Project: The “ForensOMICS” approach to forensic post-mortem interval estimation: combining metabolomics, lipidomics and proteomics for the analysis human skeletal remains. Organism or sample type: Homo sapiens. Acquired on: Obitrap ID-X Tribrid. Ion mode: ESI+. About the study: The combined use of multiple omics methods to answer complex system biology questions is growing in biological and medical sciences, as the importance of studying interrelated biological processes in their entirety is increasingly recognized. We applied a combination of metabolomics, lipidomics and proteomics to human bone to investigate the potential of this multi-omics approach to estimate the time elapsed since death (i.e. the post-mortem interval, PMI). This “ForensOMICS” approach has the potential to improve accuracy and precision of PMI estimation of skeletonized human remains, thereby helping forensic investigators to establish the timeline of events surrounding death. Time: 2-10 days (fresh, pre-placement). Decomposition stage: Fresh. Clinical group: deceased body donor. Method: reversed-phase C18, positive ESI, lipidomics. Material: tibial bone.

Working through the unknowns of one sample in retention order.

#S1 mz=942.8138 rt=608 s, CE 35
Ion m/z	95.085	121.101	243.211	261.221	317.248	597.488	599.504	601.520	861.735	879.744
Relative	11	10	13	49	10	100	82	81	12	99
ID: Ion C59H108NO7+, likely [M+NH4]+ of C59H104O7; structure open.
Assigned peaks: 95.085 C7H11+; 121.101 C9H13+; 243.211 C18H27+; 261.221 C18H29O+; 317.248 C21H33O2+; 597.488 C39H65O4+; 599.504 C39H67O4+; 601.520 C39H69O4+; 861.735 C57H97O5+ (C2H11NO2 lost); 879.744 C57H99O6+ (C2H9NO lost)

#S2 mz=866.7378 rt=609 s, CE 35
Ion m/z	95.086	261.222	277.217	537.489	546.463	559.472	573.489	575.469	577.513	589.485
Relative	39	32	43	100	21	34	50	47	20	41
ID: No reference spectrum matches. No confident formula. Fragments with one fitting formula: 95.086 C7H11+.

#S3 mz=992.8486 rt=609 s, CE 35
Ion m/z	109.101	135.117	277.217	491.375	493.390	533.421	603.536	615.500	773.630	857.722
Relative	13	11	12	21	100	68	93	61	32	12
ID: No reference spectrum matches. No confident formula. Fragments with one fitting formula: 135.117 C10H15+, 109.101 C8H13+.

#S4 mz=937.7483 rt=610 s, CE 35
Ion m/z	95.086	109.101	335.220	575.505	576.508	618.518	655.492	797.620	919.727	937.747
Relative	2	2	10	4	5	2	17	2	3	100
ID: Best ion formula, uncertain: C57H102NaO8+.
Assigned peaks: 95.086 C7H11+; 109.101 C8H13+; 335.220 C18H32NaO4+; 575.505 C37H67O4+; 937.747 C57H102NaO8+ (precursor)

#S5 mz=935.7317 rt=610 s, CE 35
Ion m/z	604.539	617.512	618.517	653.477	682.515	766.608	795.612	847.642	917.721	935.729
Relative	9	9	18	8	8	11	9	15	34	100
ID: Best ion formula, uncertain: C57H100NaO8+.
Assigned peaks: 847.642 C52H88NaO7+ (C5H12O lost); 917.721 C57H98NaO7+ (H2O lost); 935.729 C57H100NaO8+ (precursor)

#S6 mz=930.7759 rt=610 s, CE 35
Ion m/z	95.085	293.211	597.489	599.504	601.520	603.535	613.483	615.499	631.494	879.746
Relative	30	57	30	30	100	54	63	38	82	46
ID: Best ion formula, uncertain: C57H104NO8+.
Assigned peaks: 95.085 C7H11+; 293.211 C18H29O3+; 597.489 C39H65O4+; 599.504 C39H67O4+; 601.520 C39H69O4+; 603.535 C39H71O4+; 613.483 C39H65O5+; 615.499 C39H67O5+; 631.494 C39H67O6+

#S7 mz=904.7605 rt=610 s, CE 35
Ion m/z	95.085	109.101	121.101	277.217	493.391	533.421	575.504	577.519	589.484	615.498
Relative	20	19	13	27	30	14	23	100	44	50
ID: Best ion formula, uncertain: C55H102NO8+.
Assigned peaks: 95.085 C7H11+; 109.101 C8H13+; 121.101 C9H13+; 277.217 C18H29O2+; 493.391 C30H53O5+; 533.421 C33H57O5+; 575.504 C37H67O4+; 577.519 C37H69O4+; 589.484 C37H65O5+; 615.498 C39H67O5+

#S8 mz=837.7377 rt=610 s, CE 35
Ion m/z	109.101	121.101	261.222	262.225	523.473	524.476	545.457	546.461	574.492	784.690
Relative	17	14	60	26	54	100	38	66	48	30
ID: The ion is C51H98NO7+. What was isolated is the M+1 isotope of that ion.

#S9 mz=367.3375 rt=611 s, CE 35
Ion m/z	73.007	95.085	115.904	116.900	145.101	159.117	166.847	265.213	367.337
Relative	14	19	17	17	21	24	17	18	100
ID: Best ion formula, uncertain: C27H43+. A better scan would help confirm this.
Possible structures for C27H44O [M+H-H2O]+ (probability): Previtamin D3, CC1=C(C=CC2=CCCC3(C)C2CCC3C(C)CCCC(C)C)CC(O)CC1 (0.20); something else (0.80)
Assigned peaks: 95.085 C7H11+; 145.101 C11H13+; 159.117 C12H15+; 367.337 C27H43+ (precursor)

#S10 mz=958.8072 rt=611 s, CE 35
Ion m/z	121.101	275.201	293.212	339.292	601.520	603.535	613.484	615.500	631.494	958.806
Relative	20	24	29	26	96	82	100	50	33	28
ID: Best ion formula, uncertain: C59H108NO8+. Likely class: Glycerolipids.
Assigned peaks: 121.101 C9H13+; 275.201 C18H27O2+; 293.212 C18H29O3+; 339.292 C24H37N+•; 601.520 C39H69O4+; 603.535 C39H71O4+; 613.484 C39H65O5+; 615.500 C39H67O5+; 631.494 C39H67O6+; 958.806 C59H108NO8+ (precursor)

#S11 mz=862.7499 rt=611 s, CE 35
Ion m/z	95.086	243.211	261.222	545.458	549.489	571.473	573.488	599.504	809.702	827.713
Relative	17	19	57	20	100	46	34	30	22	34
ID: Ion C53H100NO7+, likely [M+NH4]+ of C53H96O7; structure open. Likely class: Glycerolipids.
Assigned peaks: 95.086 C7H11+; 243.211 C18H27+; 261.222 C18H29O+; 545.458 C35H61O4+; 549.489 C35H65O4+; 573.488 C37H65O4+; 809.702 C53H93O5+ (2 H2O + NH3 lost); 827.713 C53H95O6+ (H2O + NH3 lost)

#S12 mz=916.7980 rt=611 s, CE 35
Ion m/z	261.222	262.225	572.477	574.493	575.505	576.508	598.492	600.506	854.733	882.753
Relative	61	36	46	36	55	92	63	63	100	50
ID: Best ion formula, uncertain: C57H106NO7+. A better scan would help confirm this.
Assigned peaks: 261.222 C18H29O+; 575.505 C37H67O4+; 854.733 C55H98O6+•; 882.753 C56H100NO6+ (CH6O lost)

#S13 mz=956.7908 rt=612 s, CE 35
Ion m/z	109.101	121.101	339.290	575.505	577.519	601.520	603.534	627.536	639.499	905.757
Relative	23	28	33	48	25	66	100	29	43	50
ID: Ion C59H106NO8+, likely [M+NH4]+ of C59H102O8; structure open.
Assigned peaks: 109.101 C8H13+; 121.101 C9H13+; 339.290 C21H39O3+; 575.505 C37H67O4+; 577.519 C37H69O4+; 601.520 C39H69O4+; 603.534 C39H71O4+; 627.536 C41H71O4+; 639.499 C41H67O5+

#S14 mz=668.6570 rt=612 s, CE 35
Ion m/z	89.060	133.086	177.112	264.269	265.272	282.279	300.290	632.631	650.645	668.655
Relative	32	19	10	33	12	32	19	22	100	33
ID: Tentatively the lipid Cer 42:0;O3 (C42H85NO4, [M+H]+). The spectrum may be mixed.
Assigned peaks: 264.269 C18H34N+; 282.279 C18H36NO+; 300.290 C18H38NO2+; 650.645 C42H84NO3+ (H2O lost); 668.655 C42H86NO4+ (precursor)

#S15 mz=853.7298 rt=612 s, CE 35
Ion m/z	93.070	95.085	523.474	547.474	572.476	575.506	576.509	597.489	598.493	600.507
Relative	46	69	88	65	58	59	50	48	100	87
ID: Best ion formula, uncertain: C55H97O6+.
Assigned peaks: 93.070 C7H9+; 95.085 C7H11+; 523.474 C33H63O4+; 547.474 C35H63O4+; 575.506 C37H67O4+; 597.489 C39H65O4+
